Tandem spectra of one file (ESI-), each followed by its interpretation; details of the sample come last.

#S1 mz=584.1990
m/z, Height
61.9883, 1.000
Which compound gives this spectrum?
Candidate ion formulas, none certain: C26H34NO14- 0.78. CE 27.5.

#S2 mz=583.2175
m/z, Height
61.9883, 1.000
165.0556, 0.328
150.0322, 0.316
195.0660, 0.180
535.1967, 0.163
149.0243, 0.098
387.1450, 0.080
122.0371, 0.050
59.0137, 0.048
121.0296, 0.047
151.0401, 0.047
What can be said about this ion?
The ion is C31H35O11-. Some main peaks are unassigned, so the spectrum may be mixed. CE 27.5.

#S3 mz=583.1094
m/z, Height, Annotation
149.0092, 1.000, C4H5O6-
451.1033, 0.857, C24H19O9-
341.0664, 0.745, C18H13O7-
61.9883, 0.670, 
189.0195, 0.328, 
177.0194, 0.291, C9H5O4-
217.0140, 0.267, 
87.0088, 0.258, C3H3O3-
59.0138, 0.231, C2H3O2-
109.0294, 0.151, C6H5O2-
72.9931, 0.128, C2HO3-
583.1069, 0.117, precursor
523.3466, 0.113, 
71.0137, 0.097, C3H3O2-
231.0302, 0.097, C12H7O5-
190.0266, 0.095, 
123.0454, 0.091, C7H7O2-
191.0345, 0.081, C10H7O4-
Which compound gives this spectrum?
Tentative composition C28H23O14-. CE 27.5.

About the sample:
Organism listed for the study: Tamarindus indica
Acquired on: Q Exactive
Title: Reference metabolome of Tamarindus indica, several tissues, redundant spectra removed
